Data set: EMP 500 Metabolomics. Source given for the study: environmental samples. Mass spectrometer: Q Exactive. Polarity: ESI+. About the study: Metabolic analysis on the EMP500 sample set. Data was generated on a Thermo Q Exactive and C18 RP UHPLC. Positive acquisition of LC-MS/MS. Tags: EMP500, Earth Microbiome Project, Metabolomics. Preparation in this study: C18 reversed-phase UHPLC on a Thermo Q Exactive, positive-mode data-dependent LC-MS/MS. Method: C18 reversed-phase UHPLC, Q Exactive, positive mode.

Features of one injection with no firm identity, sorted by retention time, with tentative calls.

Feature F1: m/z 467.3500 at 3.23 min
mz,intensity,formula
56.050,5,C3H6N+
67.055,5,C5H7+
69.034,4,C4H5O+
81.070,5,C6H9+
86.096,4,C5H12N+
95.086,6,C7H11+
100.112,11,C6H14N+
109.101,11,C8H13+
154.123,43,C9H16NO+
155.127,5,
171.076,5,C7H11N2O3+
172.133,100,C9H18NO2+
173.137,15,
281.258,9,C17H33N2O+
282.241,4,
296.257,5,C18H34NO2+
325.249,5,C18H33N2O3+
431.327,5,C26H43N2O3+ (loss of 2 H2O)
435.324,15,C25H43N2O4+ (loss of CH4O)
448.326,24,
449.337,28,C26H45N2O4+ (loss of H2O)
467.350,75,precursor
What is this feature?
Ion formula probably C26H47N2O5+. This scan alone may not settle the call. Confidence 0.53.

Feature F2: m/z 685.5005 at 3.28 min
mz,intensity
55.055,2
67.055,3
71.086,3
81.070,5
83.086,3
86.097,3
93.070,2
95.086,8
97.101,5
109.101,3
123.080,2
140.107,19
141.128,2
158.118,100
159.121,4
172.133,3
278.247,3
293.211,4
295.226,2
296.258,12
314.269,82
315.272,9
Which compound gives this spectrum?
Small ions: 158.118 C8H16NO2+, 97.101 C7H13+, 95.086 C7H11+. Ranked ion formulas (unconfirmed): C37H69N2O9+ 0.19.

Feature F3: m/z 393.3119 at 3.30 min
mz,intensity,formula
67.053,2,
69.069,2,
71.084,2,
81.068,3,
83.084,2,
88.110,3,
93.068,3,
95.084,3,
100.074,3,
107.084,2,
109.099,2,
151.111,2,C10H15O+
151.123,10,C9H15N2+
207.186,3,C13H23N2+
279.206,2,C16H27N2O2+
288.195,3,
293.212,2,C18H29O3+
306.206,25,C18H28NO3+ (loss of C5H13N)
307.210,2,
375.302,37,C23H39N2O2+ (loss of H2O)
376.300,3,
393.313,100,precursor
Identity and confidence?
Ion formula probably C23H41N2O3+. Confidence 0.61.

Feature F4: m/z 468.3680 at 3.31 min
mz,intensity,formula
55.055,2,C4H7+
56.050,3,C3H6N+
67.055,2,C5H7+
69.070,3,C5H9+
81.070,3,C6H9+
83.086,2,C6H11+
95.086,3,C7H11+
97.101,2,C7H13+
100.112,19,C6H14N+
109.101,6,C8H13+
114.128,28,C7H16N+
128.143,4,C8H18N+
154.123,20,C9H16NO+
155.127,3,
172.133,30,C9H18NO2+
173.137,7,
182.154,11,C11H20NO+
200.165,10,C11H22NO2+
254.211,22,C15H28NO2+
268.227,19,C16H30NO2+
354.264,10,C20H36NO4+
468.369,100,precursor
Annotation?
Ion formula probably C27H50NO5+. Confidence 0.83.

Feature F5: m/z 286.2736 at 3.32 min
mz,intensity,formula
57.070,18,C4H9+
67.055,13,C5H7+
69.070,14,C5H9+
71.086,17,C5H11+
72.081,15,
81.070,19,C6H9+
83.086,14,C6H11+
86.097,34,
95.086,26,C7H11+
97.065,12,C6H9O+
97.101,11,C7H13+
102.055,20,
109.101,21,C8H13+
121.101,13,
132.102,21,
135.117,13,C10H15+
155.107,11,C9H15O2+
222.149,30,
233.227,11,C17H29+ (loss of 2 H2O + NH3)
268.154,100,
269.158,10,
286.274,100,precursor
Annotation?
Ion formula C17H36NO2+; adduct and structure open. This scan alone may not settle the call. Confidence 0.92.

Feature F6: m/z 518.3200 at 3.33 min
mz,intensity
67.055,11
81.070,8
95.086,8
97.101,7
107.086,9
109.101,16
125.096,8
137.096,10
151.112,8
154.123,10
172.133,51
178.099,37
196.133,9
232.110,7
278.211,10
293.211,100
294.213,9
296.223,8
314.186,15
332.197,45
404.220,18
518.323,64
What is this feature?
Small ions: 109.101 C8H13+, 107.086 C8H11+, 97.101 C7H13+, 95.086 C7H11+, 81.070 C6H9+, 67.055 C5H7+. Ranked ion formulas (unconfirmed): C28H44N3O6+ 0.22.

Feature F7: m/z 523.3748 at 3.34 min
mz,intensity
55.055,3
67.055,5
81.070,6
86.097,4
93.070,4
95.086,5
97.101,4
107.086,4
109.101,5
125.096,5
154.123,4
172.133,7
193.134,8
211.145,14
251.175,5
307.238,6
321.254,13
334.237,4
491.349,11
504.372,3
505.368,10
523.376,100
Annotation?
Precursor loses CH4O to 491.349. Ranked ion formulas (unconfirmed): C29H51N2O6+ 0.72. The first would be C29H50N2O6 as [M+H]+. Assuming C29H51N2O6+: fragments: 491.349 C28H47N2O5+, 334.237 C20H32NO3+, 321.254 C19H33N2O2+, 307.238 C18H31N2O2+, 251.175 C14H23N2O2+, 211.145 C11H19N2O2+, 193.134 C11H17N2O+, 172.133 C9H18NO2+, 154.123 C9H16NO+, 125.096 C8H13O+, 109.101 C8H13+, 107.086 C8H11+, 97.101 C7H13+, 95.086 C7H11+, 93.070 C7H9+, 86.097 C5H12N+, 81.070 C6H9+, 67.055 C5H7+, 55.055 C4H7+.

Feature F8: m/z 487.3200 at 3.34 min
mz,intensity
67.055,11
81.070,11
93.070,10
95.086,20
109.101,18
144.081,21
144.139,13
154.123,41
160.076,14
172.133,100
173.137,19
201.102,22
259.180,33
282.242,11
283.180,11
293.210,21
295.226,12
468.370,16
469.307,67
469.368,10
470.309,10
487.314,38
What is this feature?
Ranked ion formulas (unconfirmed): C25H47N2O5S+ 0.79. The first would be C25H46N2O5S as [M+H]+. Assuming C25H47N2O5S+: peaks explained: 469.307 C25H45N2O4S+, 295.226 C18H31O3+, 293.210 C18H29O3+, 282.242 C17H32NO2+, 259.180 C16H23N2O+, 201.102 C12H13N2O+, 172.133 C9H18NO2+, 160.076 C10H10NO+, 154.123 C9H16NO+, 144.139 C8H18NO+, 144.081 C10H10N+, 109.101 C8H13+, 95.086 C7H11+, 93.070 C7H9+, 81.070 C6H9+, 67.055 C5H7+.
